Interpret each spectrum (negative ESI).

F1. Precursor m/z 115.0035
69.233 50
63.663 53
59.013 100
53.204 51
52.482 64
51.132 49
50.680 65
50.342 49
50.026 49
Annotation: Composition C4H3O4-; not identified further. A better scan would help confirm this. Much of the strong signal is not assigned to this ion. The spectrum may be mixed. Retention time: 5.9 min. Collision energy 35.

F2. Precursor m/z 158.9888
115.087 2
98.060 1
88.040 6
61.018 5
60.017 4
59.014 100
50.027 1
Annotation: Formula: undetermined. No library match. The spectrum may be mixed. Retention time: 5.9 min. Collision energy 35.

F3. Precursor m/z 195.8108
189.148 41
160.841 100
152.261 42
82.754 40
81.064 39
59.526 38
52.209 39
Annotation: Reads as inorganic or metal-containing ion. A better scan would help confirm this. Confidence 0.78. Retention time: 6.0 min. Collision energy 35.

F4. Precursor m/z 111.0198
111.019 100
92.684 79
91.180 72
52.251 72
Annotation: Reads as inorganic or metal-containing ion. A better scan would help confirm this. Confidence 0.78. The spectrum may be mixed. Retention time: 6.0 min. Collision energy 35.

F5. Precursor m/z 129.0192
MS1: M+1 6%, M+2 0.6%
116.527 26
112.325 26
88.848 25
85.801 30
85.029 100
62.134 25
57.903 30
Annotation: C5H5O4-; most likely C5H6O4 as [M-H]-. No structure assigned. Much of the strong signal is not assigned to this ion. Retention time: 6.0 min. Collision energy 35.

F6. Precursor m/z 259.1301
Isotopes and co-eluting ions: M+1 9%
259.130 29 precursor
241.119 28 C11H17N2O4-
215.140 38 C10H19N2O3-
197.129 11 C10H17N2O2-
171.150 24 C9H19N2O-
130.087 100 C6H12NO2-
129.103 24 C6H13N2O-
128.035 62 C5H6NO3-
102.055 30 C4H8NO2-
82.066 13 C5H8N-
74.017 12
Annotation: [M-H]- of C11H20N2O5; a weak lead is Leu-Glu, CC(C)CC(N)C(=O)NC(CCC(=O)O)C(=O)O or something close to it. Class: Carboxylic acids and derivatives. Confidence 0.69. Retention time: 6.0 min. Collision energy 35.
Candidates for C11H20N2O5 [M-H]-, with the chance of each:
- Leu-Glu, CC(C)CC(N)C(=O)NC(CCC(=O)O)C(=O)O 10%
- Isoleucylglutamate, CCC(C)C(N)C(=O)NC(CCC(=O)O)C(=O)O 7%
- not listed 83%

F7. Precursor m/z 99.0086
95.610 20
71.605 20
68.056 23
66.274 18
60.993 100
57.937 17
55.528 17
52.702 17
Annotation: Tentative composition C4H3O3-. A better scan would help confirm this. Much of the strong signal is not assigned to this ion. The spectrum may be mixed. Retention time: 6.0 min. Collision energy 35.

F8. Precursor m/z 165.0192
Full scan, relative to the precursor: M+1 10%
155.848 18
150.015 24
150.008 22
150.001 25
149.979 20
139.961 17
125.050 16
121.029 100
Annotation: C8H5O4-; most likely C8H6O4 as [M-H]-. No structure assigned. Much of the strong signal is not assigned to this ion. Retention time: 6.0 min. Collision energy 35.

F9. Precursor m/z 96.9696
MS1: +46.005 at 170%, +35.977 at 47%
82.746 4
78.958 5 CClO2-
69.952 4
60.993 100 CHO3-
56.695 5
Annotation: Tentative composition CH2ClO3-. A better scan would help confirm this. Confidence 0.88. Retention time: 6.0 min. Collision energy 35.
Candidates, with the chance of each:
- chloromethanetriol, OC(O)(O)Cl as [M-H]- 21%
- Carbonic acid, O=C(O)O as [M+Cl]- 12%
- not listed 67%

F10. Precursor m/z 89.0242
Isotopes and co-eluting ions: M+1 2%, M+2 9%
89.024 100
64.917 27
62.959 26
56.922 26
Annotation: Tentative composition C3H5O3-. A better scan would help confirm this. Retention time: 6.0 min. Collision energy 35.

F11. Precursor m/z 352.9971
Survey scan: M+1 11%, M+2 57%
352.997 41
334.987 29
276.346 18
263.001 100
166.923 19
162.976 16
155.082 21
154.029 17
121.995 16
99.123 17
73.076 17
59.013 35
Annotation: Formula: undetermined. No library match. Retention time: 6.0 min. Collision energy 35.

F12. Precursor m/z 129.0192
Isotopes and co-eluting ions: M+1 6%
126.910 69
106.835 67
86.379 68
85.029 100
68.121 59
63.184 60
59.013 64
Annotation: Tentative composition C5H5O4-. Much of the strong signal is not assigned to this ion. Retention time: 6.0 min. Collision energy 35.

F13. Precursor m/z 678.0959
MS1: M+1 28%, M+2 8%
678.094 92 precursor
434.025 10 C11H18NO13P2-
402.995 48
384.984 75
354.059 25 C11H17NO10P-
343.993 11
305.019 9
282.038 23 C8H13NO8P-
272.957 70
176.935 20
158.925 100
111.019 37 C4H3N2O2-
96.969 30 H2O4P-
78.959 98 O3P-
Annotation: Composition C20H30N3O19P2-; not identified further. Class: Pyrimidine nucleotides. Confidence 1.00. Retention time: 6.0 min. Collision energy 35.

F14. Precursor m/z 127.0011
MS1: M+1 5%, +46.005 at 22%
118.285 7
109.430 7
104.666 7
90.040 6
84.176 7
75.783 8
69.278 7
66.312 6
63.449 6
59.014 100 C2H3O2-
56.088 7
55.569 7
53.513 6
Annotation: Tentative composition C3H4NaO4-. Another ion of the same compound would help confirm this. Confidence 0.57. Retention time: 6.0 min. Collision energy 35.

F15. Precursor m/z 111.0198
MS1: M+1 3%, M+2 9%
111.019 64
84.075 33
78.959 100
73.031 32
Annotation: Tentative composition C4H3N2O2-. Possibly formed in the source. Much of the strong signal is not assigned to this ion. Retention time: 6.0 min. Collision energy 35.

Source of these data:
Species: Vibrio cholerae
Mass spectrometer: Thermo Fusion Orbitrap
Sample metadata: material: bacterial cells; strain: N16961 background; method: hilic neg; factor: mutanat; sample source: Bacterial origin
Data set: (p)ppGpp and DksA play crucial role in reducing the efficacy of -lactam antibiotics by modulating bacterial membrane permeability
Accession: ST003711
